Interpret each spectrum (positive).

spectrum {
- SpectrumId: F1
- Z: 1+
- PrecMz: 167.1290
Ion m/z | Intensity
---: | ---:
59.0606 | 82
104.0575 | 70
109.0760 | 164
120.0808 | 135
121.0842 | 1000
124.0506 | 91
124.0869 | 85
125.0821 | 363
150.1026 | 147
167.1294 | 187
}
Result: The ion is C8H15N4+. It comes off at 4.2 min.

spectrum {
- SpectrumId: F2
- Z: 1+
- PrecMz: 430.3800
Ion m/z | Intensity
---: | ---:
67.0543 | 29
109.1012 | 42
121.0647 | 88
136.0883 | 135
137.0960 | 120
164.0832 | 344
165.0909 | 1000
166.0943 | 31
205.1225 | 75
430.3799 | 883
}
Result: Small ions: 137.0960 C9H13O+, 121.0647 C8H9O+. Candidate ion formulas, none certain: C25H53NO2P+, score 0.08. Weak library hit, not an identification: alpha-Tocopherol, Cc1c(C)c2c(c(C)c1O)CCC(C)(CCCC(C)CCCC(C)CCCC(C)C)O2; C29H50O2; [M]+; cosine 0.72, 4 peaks. It comes off at 4.2 min.

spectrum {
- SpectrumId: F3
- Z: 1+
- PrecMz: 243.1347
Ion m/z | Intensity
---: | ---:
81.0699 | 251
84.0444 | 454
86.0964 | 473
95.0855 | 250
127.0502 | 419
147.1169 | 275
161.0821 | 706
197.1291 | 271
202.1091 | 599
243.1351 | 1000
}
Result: Best ion formula, uncertain: C12H15N6+. This ion alone may not settle the call. Estimated probability 0.71. It comes off at 4.2 min.
Peak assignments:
  243.1351: precursor
  202.1091: C10H12N5+ (C2H3N lost)
  161.0821: C8H9N4+ (C4H6N2 lost)
  95.0855: C7H11+
  81.0699: C6H9+

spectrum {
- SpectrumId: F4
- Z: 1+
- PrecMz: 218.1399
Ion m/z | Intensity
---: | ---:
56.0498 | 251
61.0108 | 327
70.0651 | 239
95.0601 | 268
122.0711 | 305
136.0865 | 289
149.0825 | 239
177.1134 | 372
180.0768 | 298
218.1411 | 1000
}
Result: Best ion formula, uncertain: C11H16N5+. Estimated probability 0.66. It comes off at 4.2 min.
Peak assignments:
  218.1411: precursor
  149.0825: C7H9N4+ (C4H7N lost)
  136.0865: C7H10N3+ (C4H6N2 lost)
  122.0711: C6H8N3+ (C5H8N2 lost)
  95.0601: C5H7N2+
  70.0651: C4H8N+
  56.0498: C3H6N+

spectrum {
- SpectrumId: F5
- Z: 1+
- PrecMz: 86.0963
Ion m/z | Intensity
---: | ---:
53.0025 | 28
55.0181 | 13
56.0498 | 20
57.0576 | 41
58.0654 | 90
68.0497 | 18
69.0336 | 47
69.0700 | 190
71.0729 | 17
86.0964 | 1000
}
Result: Likely formula C5H11N ([M+H]+, ion C5H12N+). Estimated probability 0.78. It comes off at 4.2 min.
Peak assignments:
  86.0964: precursor
  69.0700: C5H9+ (NH3 lost)
  58.0654: C3H8N+ (C2H4 lost)
  56.0498: C3H6N+ (C2H6 lost)

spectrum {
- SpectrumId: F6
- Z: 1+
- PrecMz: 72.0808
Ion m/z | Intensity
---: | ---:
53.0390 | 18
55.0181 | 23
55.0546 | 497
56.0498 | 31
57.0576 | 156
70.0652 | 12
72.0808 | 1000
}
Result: The ion is C4H10N+. Estimated probability 1.00. It comes off at 4.3 min.
Peak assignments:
  72.0808: precursor
  56.0498: C3H6N+ (CH4 lost)
  55.0546: C4H7+ (NH3 lost)

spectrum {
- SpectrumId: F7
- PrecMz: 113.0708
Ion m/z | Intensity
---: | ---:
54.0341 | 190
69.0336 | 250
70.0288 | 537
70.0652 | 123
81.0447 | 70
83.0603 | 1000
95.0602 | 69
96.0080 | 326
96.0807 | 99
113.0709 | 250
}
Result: Likely formula C5H8N2O ([M+H]+, ion C5H9N2O+). Estimated probability 0.73. It comes off at 4.4 min.
Structure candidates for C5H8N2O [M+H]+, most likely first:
  2H-pyrimidin-1-ylmethanol, OCN1C=CC=NC1 (0.13)
  other (0.87)
Peak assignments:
  113.0709: precursor
  95.0602: C5H7N2+ (H2O lost)
  83.0603: C4H7N2+ (CH2O lost)
  81.0447: C4H5N2+ (CH4O lost)
  70.0652: C4H8N+ (HNCO lost)
  70.0288: C3H4NO+ (C2H5N lost)
  69.0336: C4H5O+ (CH4N2 lost)
  54.0341: C3H4N+ (C2H5NO lost)

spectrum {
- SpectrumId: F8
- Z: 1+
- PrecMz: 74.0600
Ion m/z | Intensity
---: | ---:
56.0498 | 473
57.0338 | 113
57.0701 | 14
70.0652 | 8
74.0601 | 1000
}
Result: [M+H]+ of C3H7NO; best candidate, uncertain: Aminoacetone, CC(=O)CN. Estimated probability 0.52. It comes off at 4.6 min.
Structure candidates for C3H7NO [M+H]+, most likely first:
  Aminoacetone, CC(=O)CN (0.52)
  other (0.48)
Peak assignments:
  74.0601: precursor
  57.0338: C3H5O+ (NH3 lost)
  56.0498: C3H6N+ (H2O lost)

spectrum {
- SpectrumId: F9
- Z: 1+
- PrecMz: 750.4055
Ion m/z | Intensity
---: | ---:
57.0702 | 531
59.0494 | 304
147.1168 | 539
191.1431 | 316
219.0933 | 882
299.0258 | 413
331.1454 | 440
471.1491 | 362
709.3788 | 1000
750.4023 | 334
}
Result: Small ions: 147.1168 C11H15+, 59.0494 C3H7O+, 57.0702 C4H9+. It comes off at 4.6 min.

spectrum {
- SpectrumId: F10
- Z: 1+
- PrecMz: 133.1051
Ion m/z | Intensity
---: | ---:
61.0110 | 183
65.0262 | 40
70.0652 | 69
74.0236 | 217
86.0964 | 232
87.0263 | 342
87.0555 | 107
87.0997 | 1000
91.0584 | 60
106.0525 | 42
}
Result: Neutral losses: CH2O2 to 87.0997. It comes off at 4.7 min.

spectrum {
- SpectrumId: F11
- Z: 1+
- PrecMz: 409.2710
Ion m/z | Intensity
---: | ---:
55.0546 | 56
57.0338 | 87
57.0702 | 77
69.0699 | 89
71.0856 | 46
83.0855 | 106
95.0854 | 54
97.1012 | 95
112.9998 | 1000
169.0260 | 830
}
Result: Likely formula C20H41O6P ([M+H]+, ion C20H42O6P+). Estimated probability 0.90. It comes off at 4.7 min.
Structure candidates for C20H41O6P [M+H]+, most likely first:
  CCCCCCCCCCCCCCCC1OCC(COP(=O)(O)OC)O1 (in silico) (0.19)
  other (0.81)
Peak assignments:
  169.0260: C4H10O5P+
  112.9998: CH6O4P+
  97.1012: C7H13+
  95.0854: C7H11+
  83.0855: C6H11+
  71.0856: C5H11+
  69.0699: C5H9+
  57.0702: C4H9+
  57.0338: C3H5O+
  55.0546: C4H7+

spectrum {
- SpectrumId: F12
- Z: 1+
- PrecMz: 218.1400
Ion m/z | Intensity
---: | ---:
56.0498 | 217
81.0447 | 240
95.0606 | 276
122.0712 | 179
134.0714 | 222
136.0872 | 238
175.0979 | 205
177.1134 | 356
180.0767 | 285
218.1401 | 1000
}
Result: Best ion formula, uncertain: C11H16N5+. Estimated probability 0.70. It comes off at 4.7 min.
Peak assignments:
  218.1401: precursor
  175.0979: C9H11N4+ (C2H5N lost)
  136.0872: C7H10N3+ (C4H6N2 lost)
  134.0714: C7H8N3+ (C4H8N2 lost)
  122.0712: C6H8N3+ (C5H8N2 lost)
  95.0606: C5H7N2+
  81.0447: C4H5N2+
  56.0498: C3H6N+

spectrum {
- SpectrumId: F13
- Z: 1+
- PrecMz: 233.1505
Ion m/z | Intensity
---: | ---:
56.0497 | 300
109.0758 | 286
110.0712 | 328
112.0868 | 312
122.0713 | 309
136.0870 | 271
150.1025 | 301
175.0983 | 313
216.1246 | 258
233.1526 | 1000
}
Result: Neutral losses: NH3 to 216.1246. Candidate ion formulas, none certain: C11H17N6+, score 0.59. Assuming C11H17N6+: fragment formulas: 216.1246 C11H14N5+, 175.0983 C9H11N4+, 150.1025 C8H12N3+, 136.0870 C7H10N3+, 122.0713 C6H8N3+, 112.0868 C5H10N3+, 110.0712 C5H8N3+, 109.0758 C6H9N2+, 56.0497 C3H6N+. It comes off at 4.7 min.

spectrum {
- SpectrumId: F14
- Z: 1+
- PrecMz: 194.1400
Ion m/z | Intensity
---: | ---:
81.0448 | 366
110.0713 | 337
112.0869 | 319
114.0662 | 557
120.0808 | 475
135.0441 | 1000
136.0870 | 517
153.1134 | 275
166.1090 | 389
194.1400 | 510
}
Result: Best ion formula, uncertain: C9H16N5+. Estimated probability 0.71. It comes off at 4.7 min.
Peak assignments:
  194.1400: precursor
  166.1090: C7H12N5+ (C2H4 lost)
  153.1134: C7H13N4+ (C2H3N lost)
  136.0870: C7H10N3+ (C2H6N2 lost)
  112.0869: C5H10N3+ (C4H6N2 lost)
  110.0713: C5H8N3+ (C4H8N2 lost)
  81.0448: C4H5N2+

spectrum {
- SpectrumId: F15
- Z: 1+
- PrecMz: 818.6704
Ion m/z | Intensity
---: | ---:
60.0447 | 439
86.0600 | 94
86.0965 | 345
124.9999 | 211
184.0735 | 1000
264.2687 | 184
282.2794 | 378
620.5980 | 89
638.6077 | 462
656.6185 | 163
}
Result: Neutral losses: C6H10O5 to 656.6185, C6H12O6 to 638.6077. Small ions: 86.0965 C5H12N+, 86.0600 C4H8NO+, 60.0447 C2H6NO+. It comes off at 4.7 min.

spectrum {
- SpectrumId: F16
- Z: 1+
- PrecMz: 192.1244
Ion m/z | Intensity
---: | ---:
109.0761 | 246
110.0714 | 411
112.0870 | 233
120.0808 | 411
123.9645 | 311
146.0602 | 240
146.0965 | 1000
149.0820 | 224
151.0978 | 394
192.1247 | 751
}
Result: Best ion formula, uncertain: C9H14N5+. Estimated probability 0.78. It comes off at 4.7 min.
Peak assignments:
  192.1247: precursor
  151.0978: C7H11N4+ (C2H3N lost)
  149.0820: C7H9N4+ (C2H5N lost)
  112.0870: C5H10N3+ (C4H4N2 lost)
  110.0714: C5H8N3+ (C4H6N2 lost)
  109.0761: C6H9N2+ (C3H5N3 lost)

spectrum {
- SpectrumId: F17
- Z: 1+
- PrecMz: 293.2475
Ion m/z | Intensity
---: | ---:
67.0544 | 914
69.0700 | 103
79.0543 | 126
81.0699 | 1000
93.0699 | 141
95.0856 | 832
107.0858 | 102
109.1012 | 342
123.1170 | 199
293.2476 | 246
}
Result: A weak lead: FA 18:3 methyl ester, C19H32O2, [M+H]+. Estimated probability 0.84. It comes off at 4.7 min.
Peak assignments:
  293.2476: precursor
  123.1170: C9H15+
  109.1012: C8H13+
  107.0858: C8H11+
  95.0856: C7H11+
  93.0699: C7H9+
  81.0699: C6H9+
  79.0543: C6H7+
  69.0700: C5H9+
  67.0544: C5H7+

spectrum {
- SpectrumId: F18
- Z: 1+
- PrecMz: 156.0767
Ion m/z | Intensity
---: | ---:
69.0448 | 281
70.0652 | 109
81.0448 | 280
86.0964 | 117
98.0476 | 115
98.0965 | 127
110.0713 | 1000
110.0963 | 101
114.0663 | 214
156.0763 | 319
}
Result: [M+H]+ of C6H9N3O2, probably histidine, NC(Cc1c[nH]cn1)C(=O)O. Estimated probability 0.72. It comes off at 4.8 min.
Structure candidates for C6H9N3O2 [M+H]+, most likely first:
  histidine, NC(Cc1c[nH]cn1)C(=O)O (0.72)
  other (0.28)
Peak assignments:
  156.0763: precursor
  114.0663: C4H8N3O+ (C2H2O lost)
  110.0713: C5H8N3+ histidine immonium
  81.0448: C4H5N2+ (piece *Cc1c[nH]cn1)
  70.0652: C4H8N+ (C2H2N2O2 lost)
  69.0448: C3H5N2+ (C3H5NO2 lost)

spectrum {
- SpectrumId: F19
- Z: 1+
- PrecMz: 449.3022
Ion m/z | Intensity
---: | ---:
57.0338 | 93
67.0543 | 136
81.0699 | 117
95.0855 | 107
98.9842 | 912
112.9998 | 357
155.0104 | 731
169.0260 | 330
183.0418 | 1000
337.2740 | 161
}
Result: Best ion formula, uncertain: C23H46O6P+. Estimated probability 0.74. It comes off at 4.8 min.
Peak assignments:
  337.2740: C21H37O3+
  183.0418: C5H12O5P+
  169.0260: C4H10O5P+
  155.0104: C3H8O5P+
  112.9998: CH6O4P+
  98.9842: H4O4P+
  95.0855: C7H11+
  81.0699: C6H9+
  67.0543: C5H7+
  57.0338: C3H5O+

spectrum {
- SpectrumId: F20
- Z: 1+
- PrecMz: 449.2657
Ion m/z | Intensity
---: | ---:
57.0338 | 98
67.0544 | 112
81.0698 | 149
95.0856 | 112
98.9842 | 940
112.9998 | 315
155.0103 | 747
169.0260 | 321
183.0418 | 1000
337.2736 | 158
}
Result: Likely formula C22H41O7P ([M+H]+, ion C22H42O7P+). Estimated probability 0.82. It comes off at 4.8 min.
Structure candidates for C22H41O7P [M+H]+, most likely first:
  CCCCCC=CCC=CCCCCCCCC(=O)OCC(O)COP(=O)(O)OC (0.44)
  CCCCCC=CCC=CCCCCCCCC(=O)OC(CO)COP(=O)(O)OC (in silico) (0.05)
  other (0.51)
Peak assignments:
  337.2736: C21H37O3+
  183.0418: C5H12O5P+
  169.0260: C4H10O5P+
  155.0103: C3H8O5P+
  112.9998: CH6O4P+
  98.9842: H4O4P+
  95.0856: C7H11+
  81.0698: C6H9+
  67.0544: C5H7+
  57.0338: C3H5O+

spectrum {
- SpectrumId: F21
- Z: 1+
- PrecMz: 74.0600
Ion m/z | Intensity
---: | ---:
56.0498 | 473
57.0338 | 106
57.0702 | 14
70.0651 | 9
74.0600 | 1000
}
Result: [M+H]+ of C3H7NO; best candidate, uncertain: Aminoacetone, CC(=O)CN. Estimated probability 0.52. It comes off at 4.8 min.
Structure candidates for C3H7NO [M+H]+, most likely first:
  Aminoacetone, CC(=O)CN (0.52)
  other (0.48)
Peak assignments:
  74.0600: precursor
  57.0338: C3H5O+ (NH3 lost)
  56.0498: C3H6N+ (H2O lost)

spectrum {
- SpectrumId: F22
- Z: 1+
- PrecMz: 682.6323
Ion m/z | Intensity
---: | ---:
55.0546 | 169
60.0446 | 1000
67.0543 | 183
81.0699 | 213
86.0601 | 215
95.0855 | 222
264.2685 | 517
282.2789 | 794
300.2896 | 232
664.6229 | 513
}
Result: A weak lead: Cer 42:1;O4, C42H83NO5, [M+H]+. Estimated probability 0.52. It comes off at 4.8 min.
Peak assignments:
  664.6229: C42H82NO4+ (H2O lost)
  300.2896: C18H38NO2+
  282.2789: C18H36NO+
  264.2685: C18H34N+
  95.0855: C7H11+
  86.0601: C4H8NO+
  81.0699: C6H9+
  67.0543: C5H7+
  60.0446: C2H6NO+
  55.0546: C4H7+

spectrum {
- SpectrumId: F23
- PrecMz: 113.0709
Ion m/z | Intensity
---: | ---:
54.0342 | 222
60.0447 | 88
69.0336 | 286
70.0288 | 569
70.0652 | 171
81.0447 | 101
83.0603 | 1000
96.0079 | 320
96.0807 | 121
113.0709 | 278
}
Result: Likely formula C5H8N2O ([M+H]+, ion C5H9N2O+). Estimated probability 0.73. It comes off at 4.9 min.
Structure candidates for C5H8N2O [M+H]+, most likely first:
  2H-pyrimidin-1-ylmethanol, OCN1C=CC=NC1 (0.13)
  other (0.87)
Peak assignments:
  113.0709: precursor
  83.0603: C4H7N2+ (CH2O lost)
  81.0447: C4H5N2+ (CH4O lost)
  70.0652: C4H8N+ (HNCO lost)
  70.0288: C3H4NO+ (C2H5N lost)
  69.0336: C4H5O+ (CH4N2 lost)
  60.0447: C2H6NO+ (C3H3N lost)
  54.0342: C3H4N+ (C2H5NO lost)

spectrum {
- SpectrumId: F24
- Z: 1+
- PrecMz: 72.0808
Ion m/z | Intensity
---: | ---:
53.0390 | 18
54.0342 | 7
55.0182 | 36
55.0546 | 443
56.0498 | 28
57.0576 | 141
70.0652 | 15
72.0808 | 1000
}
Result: The ion is C4H10N+. Estimated probability 1.00. It comes off at 4.9 min.
Peak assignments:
  72.0808: precursor
  56.0498: C3H6N+ (CH4 lost)
  55.0546: C4H7+ (NH3 lost)

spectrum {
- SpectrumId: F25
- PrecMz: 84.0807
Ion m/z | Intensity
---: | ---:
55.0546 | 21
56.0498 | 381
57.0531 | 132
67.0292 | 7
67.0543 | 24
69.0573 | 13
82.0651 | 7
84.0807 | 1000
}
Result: Likely formula C5H9N ([M+H]+, ion C5H10N+). Estimated probability 0.74. It comes off at 4.9 min.
Peak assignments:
  84.0807: precursor
  67.0543: C5H7+ (NH3 lost)
  56.0498: C3H6N+ (C2H4 lost)
  55.0546: C4H7+ (CH3N lost)

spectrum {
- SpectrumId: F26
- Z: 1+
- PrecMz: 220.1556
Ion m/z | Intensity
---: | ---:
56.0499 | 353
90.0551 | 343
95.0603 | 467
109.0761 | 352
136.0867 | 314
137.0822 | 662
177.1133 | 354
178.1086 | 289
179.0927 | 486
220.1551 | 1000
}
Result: Best ion formula, uncertain: C11H18N5+. Estimated probability 0.52. It comes off at 4.9 min.
Peak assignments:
  220.1551: precursor
  178.1086: C8H12N5+ (C3H6 lost)
  137.0822: C6H9N4+ (C5H9N lost)
  136.0867: C7H10N3+ (C4H8N2 lost)
  109.0761: C6H9N2+
  95.0603: C5H7N2+
  56.0499: C3H6N+

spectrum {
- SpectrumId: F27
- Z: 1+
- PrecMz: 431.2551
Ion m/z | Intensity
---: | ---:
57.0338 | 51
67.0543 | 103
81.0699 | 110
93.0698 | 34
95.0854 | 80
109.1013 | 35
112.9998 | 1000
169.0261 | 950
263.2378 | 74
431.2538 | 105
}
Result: Best ion formula, uncertain: C20H41NaO6P+. A better scan would help confirm this. Estimated probability 0.68. It comes off at 5.0 min.
Structure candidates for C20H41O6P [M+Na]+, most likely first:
  CCCCCCCCCCCCCCCC1OCC(COP(=O)(O)OC)O1 (in silico) (0.11)
  other (0.89)
Peak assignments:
  431.2538: precursor
  263.2378: C18H31O+
  95.0854: C7H11+
  81.0699: C6H9+
  67.0543: C5H7+
  57.0338: C3H5O+

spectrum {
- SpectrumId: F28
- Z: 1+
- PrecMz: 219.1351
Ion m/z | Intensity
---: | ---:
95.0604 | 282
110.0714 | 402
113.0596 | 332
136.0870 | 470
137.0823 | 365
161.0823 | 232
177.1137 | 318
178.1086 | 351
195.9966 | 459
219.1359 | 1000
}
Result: Best ion formula, uncertain: C10H15N6+. Estimated probability 0.57. It comes off at 5.0 min.
Peak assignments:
  219.1359: precursor
  178.1086: C8H12N5+ (C2H3N lost)
  161.0823: C8H9N4+ (C2H6N2 lost)
  137.0823: C6H9N4+ (C4H6N2 lost)
  136.0870: C7H10N3+ (C3H5N3 lost)
  110.0714: C5H8N3+
  95.0604: C5H7N2+

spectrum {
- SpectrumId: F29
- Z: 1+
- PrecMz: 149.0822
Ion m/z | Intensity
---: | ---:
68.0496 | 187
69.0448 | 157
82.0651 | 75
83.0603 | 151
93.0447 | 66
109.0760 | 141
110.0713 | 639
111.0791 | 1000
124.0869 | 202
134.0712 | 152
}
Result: Best ion formula, uncertain: C7H9N4+. It comes off at 5.0 min.

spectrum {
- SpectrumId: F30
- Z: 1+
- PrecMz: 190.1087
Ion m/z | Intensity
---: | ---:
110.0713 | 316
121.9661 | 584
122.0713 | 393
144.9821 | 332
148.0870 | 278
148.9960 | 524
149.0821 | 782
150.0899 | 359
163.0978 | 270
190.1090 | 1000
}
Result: The ion is C9H12N5+. A better scan would help confirm this. Estimated probability 0.97. It comes off at 5.0 min.
Peak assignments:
  190.1090: precursor
  163.0978: C8H11N4+ (HCN lost)
  150.0899: C7H10N4+•
  149.0821: C7H9N4+ (C2H3N lost)
  148.0870: C8H10N3+ (CH2N2 lost)
  122.0713: C6H8N3+ (C3H4N2 lost)
  110.0713: C5H8N3+ (C4H4N2 lost)

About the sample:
Organism or sample type: Mus musculus
Mass spectrometer: Q Exactive
Health: Chagas disease
Setting: jejunum
Distance from anus: 35 cm
Method: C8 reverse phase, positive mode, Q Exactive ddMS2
Time: 12 days post infection
Treatment: Trypanosoma cruzi infection
Material: small intestine tissue
Title: Mice GIMap Small-Intestine Positive
